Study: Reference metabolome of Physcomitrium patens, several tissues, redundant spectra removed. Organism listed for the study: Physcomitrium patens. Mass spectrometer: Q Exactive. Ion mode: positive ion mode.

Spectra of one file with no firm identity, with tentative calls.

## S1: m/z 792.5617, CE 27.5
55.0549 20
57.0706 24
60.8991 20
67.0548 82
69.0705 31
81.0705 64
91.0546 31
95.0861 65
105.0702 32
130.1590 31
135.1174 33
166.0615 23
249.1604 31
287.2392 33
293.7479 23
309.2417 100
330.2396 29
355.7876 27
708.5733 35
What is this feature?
Best ion formula, uncertain: C45H78NO10+. Estimated probability 0.70.
Peak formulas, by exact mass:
55.0549 C4H7+
57.0706 C4H9+
67.0548 C5H7+
69.0705 C5H9+
81.0705 C6H9+
91.0546 C7H7+
95.0861 C7H11+
105.0702 C8H9+
135.1174 C10H15+

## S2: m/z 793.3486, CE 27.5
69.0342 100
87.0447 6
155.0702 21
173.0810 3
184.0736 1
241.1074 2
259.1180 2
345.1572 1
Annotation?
[M+H]+ of C36H56O19; best candidate, uncertain: CC(O)CC(=O)OC(C)CC(=O)OC(C)CC(=O)OC(C)CC(=O)OC(C)CC(=O)OC(C)CC(=O)OC(C)CC(=O)OC(C)CC(=O)OC(C)CC(=O)O. Estimated probability 0.65.
Peak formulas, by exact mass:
69.0342 C4H5O+
87.0447 C4H7O2+
155.0702 C8H11O3+
Possible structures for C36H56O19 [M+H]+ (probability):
CC(O)CC(=O)OC(C)CC(=O)OC(C)CC(=O)OC(C)CC(=O)OC(C)CC(=O)OC(C)CC(=O)OC(C)CC(=O)OC(C)CC(=O)OC(C)CC(=O)O, p=0.65
not listed, p=0.35

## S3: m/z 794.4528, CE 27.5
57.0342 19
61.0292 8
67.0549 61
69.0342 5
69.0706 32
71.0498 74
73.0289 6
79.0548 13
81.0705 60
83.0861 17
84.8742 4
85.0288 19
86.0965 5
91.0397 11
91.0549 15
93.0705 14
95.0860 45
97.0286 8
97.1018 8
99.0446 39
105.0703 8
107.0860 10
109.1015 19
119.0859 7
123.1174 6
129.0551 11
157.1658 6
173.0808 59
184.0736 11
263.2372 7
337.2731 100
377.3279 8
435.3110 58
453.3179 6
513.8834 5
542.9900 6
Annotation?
Best ion formula, uncertain: C38H68NO16+. Estimated probability 0.59.
Peak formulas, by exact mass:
57.0342 C3H5O+
61.0292 C2H5O2+
67.0549 C5H7+
69.0342 C4H5O+
69.0706 C5H9+
71.0498 C4H7O+
73.0289 C3H5O2+
79.0548 C6H7+
81.0705 C6H9+
83.0861 C6H11+
85.0288 C4H5O2+
86.0965 C5H12N+
91.0397 C3H7O3+
91.0549 C7H7+
93.0705 C7H9+
95.0860 C7H11+
97.0286 C5H5O2+
97.1018 C7H13+
99.0446 C5H7O2+
105.0703 C8H9+
107.0860 C8H11+
109.1015 C8H13+
119.0859 C9H11+
123.1174 C9H15+
129.0551 C6H9O3+
173.0808 C8H13O4+
184.0736 C9H12O4+•
263.2372 C18H31O+
377.3279 C21H45O5+
435.3110 C26H43O5+

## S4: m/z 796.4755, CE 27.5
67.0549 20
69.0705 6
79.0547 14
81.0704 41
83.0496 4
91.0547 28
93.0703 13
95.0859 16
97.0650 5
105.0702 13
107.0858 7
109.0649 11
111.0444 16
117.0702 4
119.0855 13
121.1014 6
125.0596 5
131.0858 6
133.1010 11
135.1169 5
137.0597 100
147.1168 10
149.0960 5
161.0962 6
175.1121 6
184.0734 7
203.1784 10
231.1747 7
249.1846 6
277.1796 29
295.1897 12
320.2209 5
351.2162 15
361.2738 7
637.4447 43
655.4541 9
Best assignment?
Low-mass fragments fit 149.0960 C10H13O+, 147.1168 C11H15+, 135.1169 C10H15+, 133.1010 C10H13+, 131.0858 C10H11+, 121.1014 C9H13+, 119.0855 C9H11+, 111.0444 C6H7O2+, 109.0649 C7H9O+, 107.0858 C8H11+, 105.0702 C8H9+, 95.0859 C7H11+, 93.0703 C7H9+, 91.0547 C7H7+, 81.0704 C6H9+, 79.0547 C6H7+, 69.0705 C5H9+. Possible markers: 91.0547 (benzyl or tropylium).

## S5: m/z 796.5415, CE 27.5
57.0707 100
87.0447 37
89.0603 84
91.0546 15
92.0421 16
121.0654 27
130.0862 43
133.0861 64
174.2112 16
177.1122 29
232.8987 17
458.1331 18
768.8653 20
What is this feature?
Best ion formula, uncertain: C40H78NO14+. Estimated probability 0.51.
Peak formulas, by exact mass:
57.0707 C4H9+
87.0447 C4H7O2+
89.0603 C4H9O2+
91.0546 C7H7+
121.0654 C8H9O+
133.0861 C6H13O3+
177.1122 C8H17O4+

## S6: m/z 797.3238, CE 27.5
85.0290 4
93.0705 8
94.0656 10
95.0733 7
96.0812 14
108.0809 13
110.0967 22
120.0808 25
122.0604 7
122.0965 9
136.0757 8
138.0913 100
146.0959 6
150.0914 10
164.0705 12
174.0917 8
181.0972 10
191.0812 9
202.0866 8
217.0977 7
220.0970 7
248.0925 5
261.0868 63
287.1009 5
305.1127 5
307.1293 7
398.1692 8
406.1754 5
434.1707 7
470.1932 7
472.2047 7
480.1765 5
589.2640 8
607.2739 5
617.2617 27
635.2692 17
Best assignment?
Neutral losses: C6H12O6 to 617.2617. Low-mass fragments fit 150.0914 C9H12NO+, 138.0913 C8H12NO+, 136.0757 C8H10NO+, 122.0965 C8H12N+, 122.0604 C7H8NO+, 120.0808 C8H10N+, 110.0967 C7H12N+, 108.0809 C7H10N+, 96.0812 C6H10N+, 94.0656 C6H8N+, 93.0705 C7H9+. Possible markers: 120.0808 (phenylalanine immonium).

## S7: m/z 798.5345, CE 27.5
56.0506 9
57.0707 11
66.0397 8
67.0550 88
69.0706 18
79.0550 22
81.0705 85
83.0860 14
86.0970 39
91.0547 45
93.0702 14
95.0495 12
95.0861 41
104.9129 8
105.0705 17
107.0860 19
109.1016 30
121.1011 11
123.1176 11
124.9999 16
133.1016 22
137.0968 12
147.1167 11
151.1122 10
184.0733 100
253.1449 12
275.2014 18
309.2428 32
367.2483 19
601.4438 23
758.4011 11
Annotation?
Low-mass fragments fit 151.1122 C10H15O+, 147.1167 C11H15+, 137.0968 C9H13O+, 133.1016 C10H13+, 123.1176 C9H15+, 121.1011 C9H13+, 109.1016 C8H13+, 107.0860 C8H11+, 105.0705 C8H9+, 95.0861 C7H11+, 95.0495 C6H7O+, 93.0702 C7H9+, 91.0547 C7H7+, 86.0970 C5H12N+, 83.0860 C6H11+, 81.0705 C6H9+. Possible markers: 91.0547 (benzyl or tropylium).

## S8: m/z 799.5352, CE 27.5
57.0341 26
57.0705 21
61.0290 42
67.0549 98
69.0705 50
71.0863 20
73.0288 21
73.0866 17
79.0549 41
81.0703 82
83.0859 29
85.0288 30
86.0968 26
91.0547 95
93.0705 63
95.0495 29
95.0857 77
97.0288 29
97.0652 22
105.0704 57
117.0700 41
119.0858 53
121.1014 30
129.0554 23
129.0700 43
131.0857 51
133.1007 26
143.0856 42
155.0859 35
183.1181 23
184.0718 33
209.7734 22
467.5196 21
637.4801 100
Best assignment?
Low-mass fragments fit 155.0859 C12H11+, 143.0856 C11H11+, 131.0857 C10H11+, 129.0700 C10H9+, 129.0554 C6H9O3+, 121.1014 C9H13+, 119.0858 C9H11+, 117.0700 C9H9+, 105.0704 C8H9+, 97.0652 C6H9O+, 97.0288 C5H5O2+, 95.0857 C7H11+, 95.0495 C6H7O+, 93.0705 C7H9+, 91.0547 C7H7+, 86.0968 C5H12N+, 85.0288 C4H5O2+, 83.0859 C6H11+, 81.0703 C6H9+, 79.0549 C6H7+, 73.0288 C3H5O2+, 69.0705 C5H9+, 61.0290 C2H5O2+, 57.0705 C4H9+, 57.0341 C3H5O+. Possible markers: 91.0547 (benzyl or tropylium).

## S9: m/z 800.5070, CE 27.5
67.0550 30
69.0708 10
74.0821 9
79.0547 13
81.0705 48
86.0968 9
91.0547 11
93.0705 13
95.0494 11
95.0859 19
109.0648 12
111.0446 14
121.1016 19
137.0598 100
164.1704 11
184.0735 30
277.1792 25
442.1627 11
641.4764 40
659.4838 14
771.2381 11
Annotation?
Low-mass fragments fit 121.1016 C9H13+, 111.0446 C6H7O2+, 109.0648 C7H9O+, 95.0859 C7H11+, 95.0494 C6H7O+, 93.0705 C7H9+, 91.0547 C7H7+, 86.0968 C5H12N+, 81.0705 C6H9+, 79.0547 C6H7+.

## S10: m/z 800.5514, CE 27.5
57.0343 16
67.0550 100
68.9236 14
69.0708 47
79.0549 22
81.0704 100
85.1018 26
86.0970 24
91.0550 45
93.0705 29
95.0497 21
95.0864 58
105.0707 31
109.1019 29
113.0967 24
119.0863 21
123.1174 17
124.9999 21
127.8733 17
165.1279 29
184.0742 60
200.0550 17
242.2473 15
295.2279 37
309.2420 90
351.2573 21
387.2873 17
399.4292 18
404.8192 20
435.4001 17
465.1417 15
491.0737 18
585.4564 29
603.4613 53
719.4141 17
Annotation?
Low-mass fragments fit 165.1279 C11H17O+, 123.1174 C9H15+, 119.0863 C9H11+, 113.0967 C7H13O+, 109.1019 C8H13+, 95.0497 C6H7O+, 93.0705 C7H9+, 86.0970 C5H12N+, 85.1018 C6H13+, 81.0704 C6H9+, 79.0549 C6H7+.

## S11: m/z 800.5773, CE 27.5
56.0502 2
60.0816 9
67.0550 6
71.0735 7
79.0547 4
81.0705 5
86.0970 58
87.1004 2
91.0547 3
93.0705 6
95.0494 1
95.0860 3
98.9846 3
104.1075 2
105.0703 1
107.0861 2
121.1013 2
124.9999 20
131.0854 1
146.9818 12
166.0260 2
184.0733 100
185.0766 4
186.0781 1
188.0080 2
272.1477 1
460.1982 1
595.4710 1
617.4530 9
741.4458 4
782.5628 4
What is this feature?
Best ion formula, uncertain: C44H83NO9P+. Likely class: Glycerophospholipids. Estimated probability 0.88.
Peak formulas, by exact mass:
60.0816 C3H10N+
67.0550 C5H7+
81.0705 C6H9+
86.0970 C5H12N+
93.0705 C7H9+
124.9999 C2H6O4P+
184.0733 C5H15NO4P+

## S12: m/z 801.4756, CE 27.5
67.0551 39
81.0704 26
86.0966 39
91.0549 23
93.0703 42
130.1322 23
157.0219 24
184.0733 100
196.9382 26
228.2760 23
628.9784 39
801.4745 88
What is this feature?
Low-mass fragments fit 93.0703 C7H9+, 91.0549 C7H7+, 86.0966 C5H12N+, 81.0704 C6H9+. Possible markers: 91.0549 (benzyl or tropylium).

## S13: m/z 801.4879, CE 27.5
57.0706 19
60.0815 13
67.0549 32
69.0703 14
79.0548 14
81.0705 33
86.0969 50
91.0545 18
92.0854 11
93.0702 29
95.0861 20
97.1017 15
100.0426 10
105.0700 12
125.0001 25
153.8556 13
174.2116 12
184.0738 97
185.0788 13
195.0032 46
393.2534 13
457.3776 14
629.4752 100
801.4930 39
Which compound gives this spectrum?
Low-mass fragments fit 105.0700 C8H9+, 97.1017 C7H13+, 95.0861 C7H11+, 93.0702 C7H9+, 91.0545 C7H7+, 86.0969 C5H12N+, 81.0705 C6H9+, 79.0548 C6H7+, 69.0703 C5H9+. Possible markers: 91.0545 (benzyl or tropylium).

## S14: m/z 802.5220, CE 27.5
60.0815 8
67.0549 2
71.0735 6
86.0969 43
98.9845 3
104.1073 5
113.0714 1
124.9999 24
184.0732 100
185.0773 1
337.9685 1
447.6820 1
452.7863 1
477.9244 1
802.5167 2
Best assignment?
Best ion formula, uncertain: C42H77NO11P+. Estimated probability 0.79.
Peak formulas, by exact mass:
60.0815 C3H10N+
86.0969 C5H12N+
104.1073 C5H14NO+
124.9999 C2H6O4P+
184.0732 C5H15NO4P+
802.5167 C42H77NO11P+ (precursor)

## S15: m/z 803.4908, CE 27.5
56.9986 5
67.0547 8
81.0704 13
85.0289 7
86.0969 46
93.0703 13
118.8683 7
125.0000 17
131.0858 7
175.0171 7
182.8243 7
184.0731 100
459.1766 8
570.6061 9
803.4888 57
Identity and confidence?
Low-mass fragments fit 131.0858 C10H11+, 93.0703 C7H9+, 86.0969 C5H12N+, 85.0289 C4H5O2+, 81.0704 C6H9+, 67.0547 C5H7+.

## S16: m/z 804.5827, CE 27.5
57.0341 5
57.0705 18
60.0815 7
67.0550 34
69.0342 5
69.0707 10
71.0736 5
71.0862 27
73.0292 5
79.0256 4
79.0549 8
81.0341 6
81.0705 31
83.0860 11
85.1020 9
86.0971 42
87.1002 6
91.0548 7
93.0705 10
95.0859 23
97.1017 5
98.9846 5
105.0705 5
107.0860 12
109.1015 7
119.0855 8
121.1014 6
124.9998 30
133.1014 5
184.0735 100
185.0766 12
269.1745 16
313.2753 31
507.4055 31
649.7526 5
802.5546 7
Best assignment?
Low-mass fragments fit 133.1014 C10H13+, 121.1014 C9H13+, 119.0855 C9H11+, 109.1015 C8H13+, 107.0860 C8H11+, 105.0705 C8H9+, 97.1017 C7H13+, 95.0859 C7H11+, 93.0705 C7H9+, 91.0548 C7H7+, 86.0971 C5H12N+, 83.0860 C6H11+, 81.0705 C6H9+, 81.0341 C5H5O+, 57.0705 C4H9+.
